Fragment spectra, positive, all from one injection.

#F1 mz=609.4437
[145.105, 8]
[147.119, 10] <C11H15+>
[149.135, 5] <C11H17+>
[157.104, 11]
[159.119, 20] <C12H15+>
[161.134, 6] <C12H17+>
[171.119, 5] <C13H15+>
[173.133, 9] <C13H17+>
[175.113, 8] <C12H15O+>
[177.130, 6]
[189.129, 6] <C13H17O+>
[197.134, 5] <C15H17+>
[211.153, 6]
[221.231, 5]
[239.182, 6] <C18H23+>
[253.197, 10] <C19H25+>
[299.277, 5] <C22H35+>
[381.355, 6] <C28H45+>
[383.372, 18] <C28H47+>
[384.378, 7]
[393.356, 97]
[394.360, 35]
[411.367, 100] <C29H47O+>
[412.371, 32]
[413.373, 5]
[429.377, 18] <C29H49O2+>
[430.377, 6]
[607.430, 6]
-> Ion C35H61O8+, likely [M+H]+ of C35H60O8; structure open. Class: Steroids and steroid derivatives. A better scan would help confirm this. Eluted at 8.1 min.

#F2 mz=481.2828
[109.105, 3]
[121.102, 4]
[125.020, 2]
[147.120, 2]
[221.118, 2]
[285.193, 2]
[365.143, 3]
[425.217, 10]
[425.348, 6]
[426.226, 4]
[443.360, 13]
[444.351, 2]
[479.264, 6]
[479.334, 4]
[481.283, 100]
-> Best ion formula, uncertain: C32H37N2O2+. A better scan would help confirm this. Eluted at 8.2 min.

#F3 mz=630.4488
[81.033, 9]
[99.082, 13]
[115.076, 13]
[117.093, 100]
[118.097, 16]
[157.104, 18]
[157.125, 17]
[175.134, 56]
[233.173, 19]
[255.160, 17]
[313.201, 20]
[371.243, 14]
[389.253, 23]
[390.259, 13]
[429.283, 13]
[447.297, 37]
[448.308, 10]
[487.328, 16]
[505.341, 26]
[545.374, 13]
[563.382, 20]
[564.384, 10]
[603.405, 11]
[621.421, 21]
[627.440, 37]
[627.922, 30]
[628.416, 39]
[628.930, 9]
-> Low-mass fragments fit 157.125 C9H17O2+, 117.093 C6H13O2+. Eluted at 8.5 min.

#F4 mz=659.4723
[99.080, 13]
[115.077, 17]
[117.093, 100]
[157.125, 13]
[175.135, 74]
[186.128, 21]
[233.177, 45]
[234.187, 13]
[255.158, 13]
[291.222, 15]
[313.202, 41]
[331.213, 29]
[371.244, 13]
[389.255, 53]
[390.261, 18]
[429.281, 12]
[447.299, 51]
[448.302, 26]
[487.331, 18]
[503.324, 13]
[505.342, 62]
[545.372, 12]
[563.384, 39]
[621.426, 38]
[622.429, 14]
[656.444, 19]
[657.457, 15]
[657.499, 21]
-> Tentative formulas, best first: C36H67O10+ 0.22. Low-mass fragments fit 157.125 C9H17O2+, 115.077 C6H11O2+. Eluted at 8.7 min.

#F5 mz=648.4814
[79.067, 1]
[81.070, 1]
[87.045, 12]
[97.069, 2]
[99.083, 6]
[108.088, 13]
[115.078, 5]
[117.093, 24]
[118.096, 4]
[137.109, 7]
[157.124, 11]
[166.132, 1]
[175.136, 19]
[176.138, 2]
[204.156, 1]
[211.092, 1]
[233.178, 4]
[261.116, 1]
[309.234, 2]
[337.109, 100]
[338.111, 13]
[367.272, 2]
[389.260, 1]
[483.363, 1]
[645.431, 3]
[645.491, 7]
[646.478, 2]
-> Low-mass fragments fit 137.109 C8H13N2+, 87.045 C4H7O2+. Eluted at 8.7 min.

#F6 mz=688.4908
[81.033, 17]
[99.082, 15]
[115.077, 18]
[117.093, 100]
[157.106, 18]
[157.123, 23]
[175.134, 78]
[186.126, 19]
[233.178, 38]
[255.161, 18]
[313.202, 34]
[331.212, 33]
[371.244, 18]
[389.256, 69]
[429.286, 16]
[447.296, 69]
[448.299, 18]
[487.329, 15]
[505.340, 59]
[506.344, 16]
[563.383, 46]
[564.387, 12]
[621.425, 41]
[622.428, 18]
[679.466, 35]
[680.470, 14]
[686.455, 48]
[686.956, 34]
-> Low-mass fragments fit 117.093 C6H13O2+, 99.082 C6H11O+. Eluted at 8.9 min.

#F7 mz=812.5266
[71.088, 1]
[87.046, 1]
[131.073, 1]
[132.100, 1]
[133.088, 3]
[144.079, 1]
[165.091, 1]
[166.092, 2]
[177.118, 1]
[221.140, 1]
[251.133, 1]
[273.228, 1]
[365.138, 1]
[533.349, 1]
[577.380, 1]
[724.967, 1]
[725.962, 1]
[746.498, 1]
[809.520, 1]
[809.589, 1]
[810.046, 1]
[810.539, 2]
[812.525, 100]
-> Low-mass fragments fit 87.046 C4H7O2+, 71.088 C5H11+. Eluted at 9.0 min.

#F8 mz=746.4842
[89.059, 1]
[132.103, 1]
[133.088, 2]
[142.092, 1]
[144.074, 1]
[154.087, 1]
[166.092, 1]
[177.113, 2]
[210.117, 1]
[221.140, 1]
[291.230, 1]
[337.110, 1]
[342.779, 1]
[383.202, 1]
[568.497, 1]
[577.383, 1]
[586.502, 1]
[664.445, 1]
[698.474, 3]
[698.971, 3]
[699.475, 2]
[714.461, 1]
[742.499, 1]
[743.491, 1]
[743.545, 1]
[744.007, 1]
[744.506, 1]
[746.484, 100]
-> Mass differences fit CH4O to 714.461. Low-mass fragments fit 89.059 C4H9O2+. Eluted at 9.0 min.

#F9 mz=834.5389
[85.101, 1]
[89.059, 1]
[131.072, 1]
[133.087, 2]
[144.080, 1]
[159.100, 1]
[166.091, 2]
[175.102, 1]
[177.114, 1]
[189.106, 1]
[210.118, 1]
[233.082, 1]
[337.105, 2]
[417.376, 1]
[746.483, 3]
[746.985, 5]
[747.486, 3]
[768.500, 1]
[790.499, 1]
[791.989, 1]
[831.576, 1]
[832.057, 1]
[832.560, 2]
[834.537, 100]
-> Low-mass fragments fit 89.059 C4H9O2+, 85.101 C6H13+. Eluted at 9.0 min.

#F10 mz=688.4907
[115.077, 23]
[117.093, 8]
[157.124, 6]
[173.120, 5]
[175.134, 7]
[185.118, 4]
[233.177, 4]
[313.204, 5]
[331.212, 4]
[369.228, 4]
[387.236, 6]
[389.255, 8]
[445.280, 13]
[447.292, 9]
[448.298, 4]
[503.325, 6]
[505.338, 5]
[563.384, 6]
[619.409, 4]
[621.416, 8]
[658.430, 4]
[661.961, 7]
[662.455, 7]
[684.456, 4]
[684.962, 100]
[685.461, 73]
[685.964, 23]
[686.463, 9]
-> Low-mass fragments fit 157.124 C9H17O2+, 115.077 C6H11O2+. Eluted at 9.1 min.

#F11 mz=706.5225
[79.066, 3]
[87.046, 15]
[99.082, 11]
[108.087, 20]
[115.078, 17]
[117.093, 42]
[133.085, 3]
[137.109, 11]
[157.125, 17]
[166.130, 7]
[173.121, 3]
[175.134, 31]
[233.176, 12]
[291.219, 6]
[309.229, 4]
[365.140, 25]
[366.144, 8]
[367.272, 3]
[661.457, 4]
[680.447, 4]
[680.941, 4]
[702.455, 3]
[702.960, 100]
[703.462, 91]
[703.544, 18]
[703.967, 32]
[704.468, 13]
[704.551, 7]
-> Low-mass fragments fit 157.125 C9H17O2+, 137.109 C8H13N2+, 115.078 C6H11O2+, 87.046 C4H7O2+. Eluted at 9.1 min.

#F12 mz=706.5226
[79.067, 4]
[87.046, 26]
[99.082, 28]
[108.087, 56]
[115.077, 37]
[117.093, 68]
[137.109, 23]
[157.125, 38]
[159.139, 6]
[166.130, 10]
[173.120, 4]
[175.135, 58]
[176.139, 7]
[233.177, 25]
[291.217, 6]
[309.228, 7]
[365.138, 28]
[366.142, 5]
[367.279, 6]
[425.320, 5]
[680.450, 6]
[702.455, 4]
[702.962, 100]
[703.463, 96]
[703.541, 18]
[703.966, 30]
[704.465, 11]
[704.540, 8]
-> Low-mass fragments fit 137.109 C8H13N2+, 115.077 C6H11O2+, 99.082 C6H11O+, 87.046 C4H7O2+. Eluted at 9.1 min.

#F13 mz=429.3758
[81.073, 6]
[95.087, 10] <C7H11+>
[107.087, 8] <C8H11+>
[109.101, 4] <C8H13+>
[119.086, 3] <C9H11+>
[121.103, 4] <C9H13+>
[125.061, 4] <C7H9O2+>
[133.103, 6] <C10H13+>
[135.117, 6] <C10H15+>
[145.103, 6] <C11H13+>
[147.119, 7]
[149.134, 4] <C11H17+>
[157.102, 11] <C12H13+>
[159.118, 14] <C12H15+>
[161.134, 3] <C12H17+>
[163.115, 4]
[163.149, 5] <C12H19+>
[171.118, 4] <C13H15+>
[175.113, 16] <C12H15O+>
[177.129, 5] <C12H17O+>
[187.149, 3] <C14H19+>
[199.151, 4] <C15H19+>
[211.150, 4] <C16H19+>
[253.199, 6]
[393.355, 12] <C29H45+>
[411.366, 21] <C29H47O+>
[412.367, 7]
[429.375, 100] <C29H49O2+ (precursor)>
-> Tentatively CCC(CCC(C)C1CCC2C3C(=O)C=C4CC(O)CCC4(C)C3CCC12C)C(C)C or a related isomer (C29H48O2, [M+H]+). Class: Steroids and steroid derivatives. Eluted at 9.4 min.
Ranked candidates for C29H48O2 [M+H]+: CCC(CCC(C)C1CCC2C3C(=O)C=C4CC(O)CCC4(C)C3CCC12C)C(C)C 0.35; CCC(CCC(C)C1CCC2C3C(C=O)=C4CC(O)CCC4(C)C3CCC12C)C(C)C 0.07; Stigmastane-3,6-dione, CCC(CCC(C)C1CCC2C3CC(=O)C4CC(=O)CCC4(C)C3CCC12C)C(C)C 0.05; not listed 0.53

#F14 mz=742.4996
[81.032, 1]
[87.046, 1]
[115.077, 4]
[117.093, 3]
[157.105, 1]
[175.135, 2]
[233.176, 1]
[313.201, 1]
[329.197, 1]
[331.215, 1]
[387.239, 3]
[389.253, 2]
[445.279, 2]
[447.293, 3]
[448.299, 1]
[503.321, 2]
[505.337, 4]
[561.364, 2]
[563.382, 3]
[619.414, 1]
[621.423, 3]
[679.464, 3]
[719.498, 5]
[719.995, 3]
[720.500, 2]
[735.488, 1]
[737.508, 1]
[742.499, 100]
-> Low-mass fragments fit 87.046 C4H7O2+. Eluted at 9.4 min.

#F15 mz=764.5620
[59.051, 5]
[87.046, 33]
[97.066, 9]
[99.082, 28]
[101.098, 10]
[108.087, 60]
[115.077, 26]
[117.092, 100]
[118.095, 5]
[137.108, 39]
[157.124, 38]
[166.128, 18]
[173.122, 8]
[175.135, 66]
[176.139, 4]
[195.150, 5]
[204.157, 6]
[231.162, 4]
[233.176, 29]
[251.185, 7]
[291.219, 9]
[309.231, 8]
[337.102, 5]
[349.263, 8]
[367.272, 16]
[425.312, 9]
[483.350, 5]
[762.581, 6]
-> Low-mass fragments fit 101.098 C6H13O+, 87.046 C4H7O2+. Eluted at 9.4 min.

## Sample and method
Mass spectrometer: maXis
Material: swab
Project: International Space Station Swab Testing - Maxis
